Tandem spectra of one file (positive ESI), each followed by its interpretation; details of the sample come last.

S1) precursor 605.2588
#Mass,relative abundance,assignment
149.0233,10000,C8H5O3+
193.0495,3687,C10H9O4+
217.0860,2581,C13H13O3+
341.0655,2471,C18H13O7+
427.1385,1392,C23H23O8+ loss of C8H18O4
385.0916,1357,C20H17O8+
255.0860,1191,C12H15O6+
235.0966,905,C13H15O4+
189.0547,843,C11H9O3+
261.1121,707,C15H17O4+
323.1486,686,C17H23O6+
199.0756,624,C13H11O2+
69.0696,570,C5H9+
359.0767,543,
533.3292,536,
207.0649,512,C11H11O4+
59.0489,407,C3H7O+
ID: C31H41O12+; most likely C31H40O12 as [M+H]+. No structure assigned. It comes off at 16.9 min.

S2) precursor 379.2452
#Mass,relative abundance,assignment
379.2450,10000,C20H36NaO5+ (precursor)
321.2032,9546,C17H30NaO4+ loss of C3H6O
253.1407,1306,C12H22NaO4+ loss of C8H14O
361.2346,892,C20H34NaO4+ loss of H2O
303.1927,615,C17H28NaO3+ loss of C3H8O2
195.0994,437,C9H16NaO3+ loss of C11H20O2
ID: C20H36NaO5+; most likely C20H36O5 as [M+Na]+. No structure assigned. It comes off at 17.0 min.

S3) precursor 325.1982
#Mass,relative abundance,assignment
325.1984,10000,C16H30NaO5+ (precursor)
127.0364,2162,C4H8NaO3+ loss of C12H22O2
249.1846,1254,C16H25O2+ loss of H5NaO3
237.1463,949,C12H22NaO3+ loss of C4H8O2
111.1166,906,C8H15+
129.0545,587,C6H9O3+ loss of C10H21NaO2
113.0595,552,C6H9O2+
111.0438,417,C6H7O2+
137.1328,376,C10H17+ loss of C6H13NaO5
307.2285,358,
135.1169,357,C10H15+ loss of C6H15NaO5
95.0851,355,C7H11+
109.1009,355,C8H13+
83.0484,335,C5H7O+
123.1159,332,C9H15+
251.1987,325,
233.1891,303,C16H25O+ loss of H5NaO4
69.0694,266,C5H9+
177.1625,262,C13H21+ loss of C3H9NaO5
289.2135,255,
231.1734,254,C16H23O+ loss of H7NaO4
85.0278,248,C4H5O2+
175.1466,244,
133.0999,238,
277.2136,232,
115.0746,216,C6H11O2+
189.1630,209,C14H21+ loss of C2H9NaO5
147.1157,206,C11H15+ loss of C5H15NaO5
ID: C16H30NaO5+; most likely C16H30O5 as [M+Na]+. No structure assigned. It comes off at 17.1 min.

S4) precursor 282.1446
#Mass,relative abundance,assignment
236.1030,10000,C11H14N3O3+ loss of C2H6O
208.0717,1559,C9H10N3O3+ loss of C4H10O
190.0611,1299,C11H10O3+•
218.0923,540,C11H12N3O2+ loss of C2H8O2
ID: [M+H]+ of C13H19N3O4; best candidate, uncertain: CCOC(=O)C(=CNc1cc(C)nn1C)C(=O)OCC. It comes off at 17.2 min.
Chance of each structure for C13H19N3O4 [M+H]+: CCOC(=O)C(=CNc1cc(C)nn1C)C(=O)OCC: 52% | CCOC(=O)C(=CNc1ccnn1CC)C(=O)OCC: 6% | CCOC(=O)Nc1cc(NC(=O)OCC)c(C)nc1C: 5% | none of these: 37%

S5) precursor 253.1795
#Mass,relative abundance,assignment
197.1169,10000,C11H17O3+ loss of C4H8
208.0964,7666,
141.0543,6670,C7H9O3+ loss of C8H16
179.1064,1929,C11H15O2+ loss of C4H10O
198.0755,1801,
180.0647,1261,
123.0435,785,C7H7O2+ loss of C8H18O
152.0343,750,
170.0455,682,
97.0280,545,C5H5O2+ loss of C10H20O
57.0702,439,C4H9+ loss of C11H16O3
151.1116,404,C10H15O+ loss of C5H10O2
ID: C15H25O3+; most likely C15H24O3 as [M+H]+. No structure assigned. It comes off at 17.3 min.

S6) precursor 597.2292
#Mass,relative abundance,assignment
597.2292,10000,C30H38NaO11+ (precursor)
511.1559,1908,C25H28NaO10+ loss of C5H10O
321.1687,856,C18H25O5+
323.1481,442,C17H23O6+
345.1296,429,C17H22NaO6+
512.1595,362,
277.0685,361,C12H14NaO6+
217.0857,294,C13H13O3+
253.1060,264,C13H17O5+
149.0225,200,C8H5O3+
322.1710,149,
193.0481,116,
509.1755,112,
255.0849,107,C12H15O6+
ID: C30H38NaO11+; most likely C30H38O11 as [M+Na]+. No structure assigned. This ion alone may not settle the call. It comes off at 17.4 min.

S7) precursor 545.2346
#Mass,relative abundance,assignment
545.2352,10000,C27H38NaO10+ (precursor)
459.1616,4568,C22H28NaO9+ loss of C5H10O
321.1687,2358,C18H25O5+
361.1605,1192,C18H26NaO6+ loss of C9H12O4
253.1068,1004,C13H17O5+
225.0707,696,
217.0844,600,
149.0228,519,C8H5O3+
167.0328,444,C8H7O4+
259.1681,425,C17H23O2+
373.0873,407,
69.0694,326,C5H9+
503.3199,294,
437.0889,190,
382.0851,189,
91.0027,186,C2H3O4+
ID: C27H38NaO10+; most likely C27H38O10 as [M+Na]+. No structure assigned. It comes off at 17.5 min.

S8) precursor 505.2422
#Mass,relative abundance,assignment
253.1064,10000,C13H17O5+
149.0230,7954,C8H5O3+
217.0857,6846,C13H13O3+
321.1696,3403,C18H25O5+ loss of C9H12O4
235.0961,3181,C13H15O4+
167.0336,3159,C8H7O4+
69.0696,2925,C5H9+
185.0803,723,C9H13O4+
99.0071,439,C4H3O3+
303.1582,432,C18H23O4+
185.0438,421,C8H9O5+
ID: Tentative composition C27H37O9+. It comes off at 17.5 min.

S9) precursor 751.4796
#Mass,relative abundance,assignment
679.4590,10000,C33H68NaO12+ loss of C3H4O2
751.4791,7119,C36H72NaO14+ (precursor)
680.4631,1840,
331.2077,424,C15H32NaO6+
ID: C36H72NaO14+; most likely C36H72O14 as [M+Na]+. No structure assigned. Likely class: Organooxygen compounds. This ion alone may not settle the call. It comes off at 17.6 min.

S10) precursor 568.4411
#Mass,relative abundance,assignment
57.0333,10000,C3H5O+
115.0750,6929,C6H11O2+
157.1218,6748,C9H17O2+
59.0489,4141,C3H7O+
99.0802,3669,C6H11O+
81.0697,2925,C6H9+
97.0643,2175,C6H9O+
117.0905,1417,C6H13O2+
451.9168,649,
297.7697,635,
96.1270,627,
245.9878,576,
94.0478,543,
ID: C29H62NO9+; most likely C29H58O9 as [M+NH4]+. No structure assigned. Likely class: Organooxygen compounds. It comes off at 17.7 min.

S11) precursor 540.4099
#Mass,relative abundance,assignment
57.0333,10000,C3H5O+
157.1223,9209,C9H17O2+
115.0752,6577,C6H11O2+
99.0802,4102,C6H11O+
59.0490,2905,C3H7O+
117.0905,1971,C6H13O2+
81.0697,1857,C6H9+
97.0646,1703,C6H9O+
101.0953,623,C6H13O+
69.0696,586,C5H9+
75.0435,583,C3H7O2+
152.0217,553,
152.0097,403,
ID: C27H58NO9+; most likely C27H54O9 as [M+NH4]+. No structure assigned. Likely class: Organooxygen compounds. It comes off at 17.8 min.
Chance of each structure for C27H54O9 [M+NH4]+: C=CCOCC(C)OCC(C)OCC(C)OCC(C)OCC(C)OCC(C)OCC(C)OCC(C)O (in silico): 19% | C=CCOC(C)COC(C)COC(C)COC(C)COC(C)COC(C)COC(C)COC(C)CO (in silico): 3% | none of these: 78%

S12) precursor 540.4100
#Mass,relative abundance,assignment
57.0332,10000,C3H5O+
157.1223,9229,C9H17O2+
115.0751,7749,C6H11O2+
59.0489,4360,C3H7O+
99.0802,3926,C6H11O+
81.0698,2444,C6H9+
97.0644,2135,C6H9O+
117.0896,1852,
413.3610,590,C25H49O4+ loss of C2H9NO5
75.0437,582,C3H7O2+
56.0497,536,
54.0011,533,
316.3001,529,
381.1585,528,
504.4307,526,
128.0457,525,
104.0360,494,
131.8264,493,
436.3896,492,
422.6637,492,
67.8899,423,
ID: C27H58NO9+; most likely C27H54O9 as [M+NH4]+. No structure assigned. Likely class: Organooxygen compounds. It comes off at 17.8 min.
Chance of each structure for C27H54O9 [M+NH4]+: C=CCOCC(C)OCC(C)OCC(C)OCC(C)OCC(C)OCC(C)OCC(C)OCC(C)O (in silico): 19% | C=CCOC(C)COC(C)COC(C)COC(C)COC(C)COC(C)COC(C)COC(C)CO (in silico): 3% | none of these: 78%

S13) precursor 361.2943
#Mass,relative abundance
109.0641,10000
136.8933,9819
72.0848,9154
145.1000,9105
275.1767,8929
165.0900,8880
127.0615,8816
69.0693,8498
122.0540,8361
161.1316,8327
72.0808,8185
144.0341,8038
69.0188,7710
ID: Tentative composition C20H41O5+. This scan alone may not settle the call. It comes off at 18.0 min.

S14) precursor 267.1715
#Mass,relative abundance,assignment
98.9838,10000,H4O4P+ loss of C12H24
267.1750,3320,
225.1271,1624,
116.9946,679,
197.1310,442,
ID: C12H28O4P+; most likely C12H27O4P as [M+H]+. No structure assigned. This scan alone may not settle the call. It comes off at 18.0 min.
Chance of each structure for C12H27O4P [M+H]+: Tributyl phosphate, CCCCOP(=O)(OCCCC)OCCCC: 16% | none of these: 84%

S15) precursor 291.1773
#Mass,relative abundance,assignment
291.1769,10000,C18H27OS+ (precursor)
203.0885,2625,C13H15S+ loss of C5H12O
189.0729,2013,C12H13S+ loss of C6H14O
217.1042,1229,C14H17S+ loss of C4H10O
163.0573,850,C10H11S+ loss of C8H16O
97.1009,791,C7H13+ loss of C11H14OS
175.0574,766,C11H11S+ loss of C7H16O
177.0728,568,C11H13S+ loss of C7H14O
191.0885,530,C12H15S+ loss of C6H12O
181.0678,504,C10H13OS+ loss of C8H14
69.0695,465,C5H9+
231.1199,464,C15H19S+ loss of C3H8O
165.0726,425,C10H13S+ loss of C8H14O
83.0852,410,C6H11+
149.0417,387,C9H9S+ loss of C9H18O
273.1648,358,
167.0522,343,C9H11OS+ loss of C9H16
249.1834,339,
205.1044,321,C13H17S+ loss of C5H10O
151.0572,270,C9H11S+ loss of C9H16O
161.0420,241,C10H9S+ loss of C8H18O
240.1863,235,
153.0361,213,C8H9OS+ loss of C10H18
273.2203,199,
95.0850,194,C7H11+ loss of C11H16OS
274.1745,188,
109.1003,184,C8H13+ loss of C10H14OS
55.0539,172,C4H7+
ID: Tentative composition C18H27OS+. It comes off at 18.1 min.

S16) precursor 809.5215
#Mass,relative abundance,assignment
737.5015,10000,
809.5230,7129,C39H78NaO15+ (precursor)
738.5052,1204,
443.2616,637,C21H40NaO8+
385.2218,493,C20H33O7+
ID: C39H78NaO15+; most likely C39H78O15 as [M+Na]+. No structure assigned. This ion alone may not settle the call. It comes off at 18.3 min.

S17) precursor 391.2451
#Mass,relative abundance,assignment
391.2450,10000,C21H36NaO5+ (precursor)
333.2032,7349,C18H30NaO4+ loss of C3H6O
149.0230,1735,C8H5O3+
ID: C21H36NaO5+; most likely C21H36O5 as [M+Na]+. No structure assigned. It comes off at 18.3 min.

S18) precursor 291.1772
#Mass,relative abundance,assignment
291.1770,10000,C18H27OS+ (precursor)
203.0885,3340,C13H15S+ loss of C5H12O
217.1041,2495,C14H17S+ loss of C4H10O
189.0728,2246,C12H13S+ loss of C6H14O
231.1196,1338,C15H19S+ loss of C3H8O
175.0572,1312,C11H11S+ loss of C7H16O
181.0680,878,C10H13OS+ loss of C8H14
163.0573,698,C10H11S+ loss of C8H16O
161.0416,616,C10H9S+ loss of C8H18O
83.0852,574,C6H11+
177.0730,565,C11H13S+ loss of C7H14O
149.0417,559,C9H9S+ loss of C9H18O
97.1007,551,C7H13+ loss of C11H14OS
167.0523,490,C9H11OS+ loss of C9H16
153.0365,476,C8H9OS+ loss of C10H18
191.0885,475,C12H15S+ loss of C6H12O
205.1039,412,C13H17S+ loss of C5H10O
273.2218,408,
69.0695,401,C5H9+
165.0732,384,C10H13S+ loss of C8H14O
273.1651,359,
245.1346,333,C16H21S+ loss of C2H6O
240.1873,321,
181.1220,317,
151.0573,306,C9H11S+ loss of C9H16O
179.0879,281,C11H15S+ loss of C7H12O
89.0594,280,
249.1846,273,
ID: Tentative composition C18H27OS+. It comes off at 18.4 min.

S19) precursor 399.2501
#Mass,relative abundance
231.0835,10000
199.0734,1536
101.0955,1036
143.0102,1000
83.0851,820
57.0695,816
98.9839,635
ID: Likely Tri(butoxyethyl)phosphate, CCCCOCCOP(=O)(OCCOCCCC)OCCOCCCC (C18H39O7P, [M+H]+). Some main peaks are unassigned, so the spectrum may be mixed. It comes off at 19.0 min.

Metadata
Acquired on: Q Exactive
Sample: run type: blank
Data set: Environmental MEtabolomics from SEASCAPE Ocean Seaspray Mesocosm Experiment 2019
